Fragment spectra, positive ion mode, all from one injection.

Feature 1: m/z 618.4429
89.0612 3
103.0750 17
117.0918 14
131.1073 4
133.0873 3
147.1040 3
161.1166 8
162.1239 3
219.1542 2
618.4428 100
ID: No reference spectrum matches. Formula: undetermined. By mass alone: 89.0612 C4H9O2+. RT = 273 s

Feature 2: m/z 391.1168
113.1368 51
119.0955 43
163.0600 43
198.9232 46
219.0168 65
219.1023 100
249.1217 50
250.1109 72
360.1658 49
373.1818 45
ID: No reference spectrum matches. Ranked ion formulas (unconfirmed): C15H23N2O8S+ 0.08. RT = 163 s

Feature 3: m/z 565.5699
281.2946 30 C18H37N2+
282.2787 62 C18H36NO+
300.2924 26 C18H38NO2+
309.3253 23 C20H41N2+
310.3193 31
311.3167 22
327.3582 23
341.2111 21
421.2108 21
565.5687 100 C36H73N2O2+ (precursor)
ID: [M+H]+ of C36H72N2O2; probably N-[2-(hexadecanoylamino)ethyl]octadecanamide, CCCCCCCCCCCCCCCCCC(=O)NCCNC(=O)CCCCCCCCCCCCCCC or a near isomer. Class: Fatty Acyls. This scan alone may not settle the call. Estimated probability 0.72. RT = 549 s.
Ranked candidates for C36H72N2O2 [M+H]+: 0.72 N-[2-(hexadecanoylamino)ethyl]octadecanamide, CCCCCCCCCCCCCCCCCC(=O)NCCNC(=O)CCCCCCCCCCCCCCC; 0.28 other

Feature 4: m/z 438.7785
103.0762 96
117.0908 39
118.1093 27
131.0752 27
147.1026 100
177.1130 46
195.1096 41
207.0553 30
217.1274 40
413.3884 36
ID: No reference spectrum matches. Formula: undetermined. RT = 253 s

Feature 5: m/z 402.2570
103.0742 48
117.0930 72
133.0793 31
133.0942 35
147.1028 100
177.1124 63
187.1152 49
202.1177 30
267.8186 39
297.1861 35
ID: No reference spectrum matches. Formula: undetermined. By mass alone: 117.0930 C6H13O2+. RT = 264 s

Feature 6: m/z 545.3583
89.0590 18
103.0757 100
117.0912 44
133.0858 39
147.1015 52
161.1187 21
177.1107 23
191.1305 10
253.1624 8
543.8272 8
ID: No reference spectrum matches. Formula: undetermined. By mass alone: 89.0590 C4H9O2+. RT = 269 s

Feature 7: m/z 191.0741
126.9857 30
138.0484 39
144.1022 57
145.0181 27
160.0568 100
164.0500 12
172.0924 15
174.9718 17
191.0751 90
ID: [M+H]+ of C8H14O3S; best candidate, uncertain: Ethyl 4-(acetylthio)butyrate, CCOC(=O)CCCSC(C)=O. Estimated probability 0.57. RT = 117 s.
Ranked candidates for C8H14O3S [M+H]+: 0.57 Ethyl 4-(acetylthio)butyrate, CCOC(=O)CCCSC(C)=O; 0.43 other

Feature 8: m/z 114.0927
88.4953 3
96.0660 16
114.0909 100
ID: Ion formula probably C6H12NO+. This scan alone may not settle the call. RT = 542 s

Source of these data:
Source: Homo sapiens
Acquired on: maXis
Clinical group: healthy
Material: facial skin swab
Method: C18 reverse phase, ESI positive, maXis
Extract: ethanol-water 1:1
Study: Shiseido skin samples
